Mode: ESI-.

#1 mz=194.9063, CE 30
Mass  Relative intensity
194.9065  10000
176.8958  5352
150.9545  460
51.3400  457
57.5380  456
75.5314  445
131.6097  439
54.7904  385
Likely inorganic or metal-containing ion. A better scan would help confirm this. Confidence 0.78. It comes off at 3.8 min.

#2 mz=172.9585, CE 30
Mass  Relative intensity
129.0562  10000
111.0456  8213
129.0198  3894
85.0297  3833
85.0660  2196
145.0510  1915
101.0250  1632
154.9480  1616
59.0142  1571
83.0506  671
Formula: undetermined. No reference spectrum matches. The spectrum may be mixed. It comes off at 3.6 min.

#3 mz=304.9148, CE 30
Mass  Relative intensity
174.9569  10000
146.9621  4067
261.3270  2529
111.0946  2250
Likely inorganic or metal-containing ion. Confidence 0.65. It comes off at 3.8 min.

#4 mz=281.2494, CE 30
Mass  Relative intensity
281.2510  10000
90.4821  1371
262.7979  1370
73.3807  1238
Ion formula probably C18H33O2-. A better scan would help confirm this. It comes off at 3.8 min.

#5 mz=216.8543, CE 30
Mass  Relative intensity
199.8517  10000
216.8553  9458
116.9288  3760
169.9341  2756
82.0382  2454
Likely inorganic or metal-containing ion. Confidence 0.65. It comes off at 3.7 min.

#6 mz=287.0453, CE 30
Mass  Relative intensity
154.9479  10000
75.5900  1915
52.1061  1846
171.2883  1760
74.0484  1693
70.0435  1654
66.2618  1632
Likely inorganic or metal-containing ion. A better scan would help confirm this. Confidence 0.78. It comes off at 3.8 min.

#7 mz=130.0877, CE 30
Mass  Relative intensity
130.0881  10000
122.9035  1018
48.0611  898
Composition C6H12NO2-; not identified further. A better scan would help confirm this. It comes off at 3.7 min.

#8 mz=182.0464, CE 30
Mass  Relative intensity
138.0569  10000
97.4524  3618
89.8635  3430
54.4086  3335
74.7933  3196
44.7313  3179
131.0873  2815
Composition C8H8NO4-; not identified further. Much of the strong signal is not assigned to this ion. It comes off at 3.6 min.

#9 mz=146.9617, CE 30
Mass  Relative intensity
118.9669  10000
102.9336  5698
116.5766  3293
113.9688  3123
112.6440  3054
Likely inorganic or metal-containing ion. A better scan would help confirm this. Confidence 0.77. It comes off at 3.8 min.

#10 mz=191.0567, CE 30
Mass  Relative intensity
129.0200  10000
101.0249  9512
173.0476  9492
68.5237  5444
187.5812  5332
Composition C7H11O6-; not identified further. It comes off at 3.6 min.

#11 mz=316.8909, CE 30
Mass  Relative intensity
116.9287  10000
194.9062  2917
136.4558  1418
Likely inorganic or metal-containing ion. Confidence 0.80. It comes off at 3.7 min.

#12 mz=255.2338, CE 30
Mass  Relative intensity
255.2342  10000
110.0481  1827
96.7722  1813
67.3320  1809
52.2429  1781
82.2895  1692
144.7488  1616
Ion formula probably C16H31O2-. A better scan would help confirm this. Much of the strong signal is not assigned to this ion. The spectrum may be mixed. It comes off at 3.8 min.

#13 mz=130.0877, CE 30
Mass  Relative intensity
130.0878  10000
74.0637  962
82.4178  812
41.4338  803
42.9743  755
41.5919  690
Composition C6H12NO2-; not identified further. A better scan would help confirm this. It comes off at 3.8 min.

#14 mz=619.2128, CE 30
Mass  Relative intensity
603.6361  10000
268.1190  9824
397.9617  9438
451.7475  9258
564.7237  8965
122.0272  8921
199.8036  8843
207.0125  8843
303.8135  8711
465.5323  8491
Composition C24H43O14S2-; not identified further. Another ion of the same compound would help confirm this. Much of the strong signal is not assigned to this ion. It comes off at 3.8 min.

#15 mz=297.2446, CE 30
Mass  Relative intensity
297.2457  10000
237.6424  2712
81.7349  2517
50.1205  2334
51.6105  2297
Ion formula probably C18H33O3-. A better scan would help confirm this. It comes off at 3.6 min.

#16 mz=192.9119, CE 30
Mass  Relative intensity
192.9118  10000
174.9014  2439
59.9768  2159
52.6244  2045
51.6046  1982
Likely inorganic or metal-containing ion. A better scan would help confirm this. Confidence 0.78. It comes off at 3.7 min.

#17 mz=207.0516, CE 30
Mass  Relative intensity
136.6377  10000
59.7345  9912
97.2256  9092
Composition C7H11O7-; not identified further. A better scan would help confirm this. Much of the strong signal is not assigned to this ion. It comes off at 3.6 min.

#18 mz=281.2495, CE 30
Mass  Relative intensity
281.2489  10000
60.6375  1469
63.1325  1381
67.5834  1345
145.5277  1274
Composition C18H33O2-; not identified further. A better scan would help confirm this. It comes off at 3.6 min.

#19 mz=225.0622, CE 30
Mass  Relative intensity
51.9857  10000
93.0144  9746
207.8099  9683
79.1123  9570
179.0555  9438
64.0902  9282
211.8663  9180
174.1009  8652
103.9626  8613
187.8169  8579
Ion formula probably C7H13O8-. Much of the strong signal is not assigned to this ion. It comes off at 3.7 min.

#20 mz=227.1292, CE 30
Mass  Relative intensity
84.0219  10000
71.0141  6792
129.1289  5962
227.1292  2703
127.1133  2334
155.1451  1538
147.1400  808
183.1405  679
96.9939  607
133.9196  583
[M-H]- of C12H20O4; best candidate, uncertain: 4-(2-ethylhexoxy)-4-oxobut-2-enoic acid, CCCCC(CC)COC(=O)C=CC(=O)O. Likely class: Fatty Acyls. Confidence 0.52. It comes off at 3.7 min.
Ranked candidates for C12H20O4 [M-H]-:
4-(2-ethylhexoxy)-4-oxobut-2-enoic acid, CCCCC(CC)COC(=O)C=CC(=O)O, p=52%
4-octoxy-4-oxobut-2-enoic acid, CCCCCCCCOC(=O)C=CC(=O)O, p=7%
4-(3-methyl-2-propan-2-ylbutoxy)-4-oxobut-2-enoic acid, CC(C)C(COC(=O)C=CC(=O)O)C(C)C, p=4%
4-oxo-4-(2,4,4-trimethylpentoxy)but-2-enoic acid, CC(COC(=O)C=CC(=O)O)CC(C)(C)C, p=4%
4-oxo-4-(2,3,4-trimethylpentoxy)but-2-enoic acid, CC(C)C(C)C(C)COC(=O)C=CC(=O)O, p=4%
other, p=29%
Annotated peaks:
227.1292 C12H19O4- (precursor)
183.1405 C11H19O2-
155.1451 C10H19O-
129.1289 C8H17O-
127.1133 C8H15O-
96.9939 C4HO3-
71.0141 C3H3O2-

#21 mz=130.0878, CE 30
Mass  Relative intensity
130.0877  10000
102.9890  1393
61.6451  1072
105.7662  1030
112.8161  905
Composition C6H12NO2-; not identified further. A better scan would help confirm this. It comes off at 3.6 min.

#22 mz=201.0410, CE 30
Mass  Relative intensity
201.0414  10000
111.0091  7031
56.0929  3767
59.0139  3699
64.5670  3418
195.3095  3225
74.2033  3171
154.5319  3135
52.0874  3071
Composition C8H9O6-; not identified further. It comes off at 3.8 min.

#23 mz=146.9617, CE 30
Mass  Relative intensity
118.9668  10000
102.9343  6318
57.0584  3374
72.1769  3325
Likely inorganic or metal-containing ion. A better scan would help confirm this. Confidence 0.78. It comes off at 3.6 min.

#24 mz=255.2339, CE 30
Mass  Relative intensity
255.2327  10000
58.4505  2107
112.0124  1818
Ion formula probably C16H31O2-. A better scan would help confirm this. The spectrum may be mixed. It comes off at 3.6 min.

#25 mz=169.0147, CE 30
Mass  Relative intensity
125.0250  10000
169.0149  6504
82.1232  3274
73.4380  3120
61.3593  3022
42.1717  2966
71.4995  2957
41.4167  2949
Composition C7H5O5-; not identified further. A better scan would help confirm this. Much of the strong signal is not assigned to this ion. It comes off at 3.8 min.

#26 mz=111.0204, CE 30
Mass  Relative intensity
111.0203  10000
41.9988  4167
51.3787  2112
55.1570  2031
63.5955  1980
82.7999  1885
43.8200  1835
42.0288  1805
Composition C4H3N2O2-; not identified further. A better scan would help confirm this. It comes off at 3.6 min.

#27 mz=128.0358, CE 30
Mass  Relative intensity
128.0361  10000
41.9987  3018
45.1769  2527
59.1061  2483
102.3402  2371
Composition C5H6NO3-; not identified further. A better scan would help confirm this. It comes off at 3.6 min.

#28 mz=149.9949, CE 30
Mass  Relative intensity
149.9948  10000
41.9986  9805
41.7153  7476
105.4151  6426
Composition C5N3O3-; not identified further. A better scan would help confirm this. It comes off at 3.8 min.

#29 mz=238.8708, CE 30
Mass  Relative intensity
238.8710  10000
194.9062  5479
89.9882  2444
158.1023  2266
Likely inorganic or metal-containing ion. A better scan would help confirm this. Confidence 0.78. The spectrum may be mixed. It comes off at 3.8 min.

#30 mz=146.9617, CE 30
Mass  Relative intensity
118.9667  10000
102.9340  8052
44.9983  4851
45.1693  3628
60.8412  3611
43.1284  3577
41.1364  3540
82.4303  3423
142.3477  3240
Likely inorganic or metal-containing ion. A better scan would help confirm this. Confidence 0.78. It comes off at 3.6 min.

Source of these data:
Acquired on: Thermo Orbitrap Exploris 120
Study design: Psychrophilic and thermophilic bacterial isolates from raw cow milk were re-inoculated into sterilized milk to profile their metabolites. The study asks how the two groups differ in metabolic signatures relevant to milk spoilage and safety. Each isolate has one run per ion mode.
Sample metadata: strain: isolate FR1; treatment: thermophilic isolate inoculated, 55 C for 48 hours; material: sterilized milk culture; method: negative ion mode; group: thermophile
Data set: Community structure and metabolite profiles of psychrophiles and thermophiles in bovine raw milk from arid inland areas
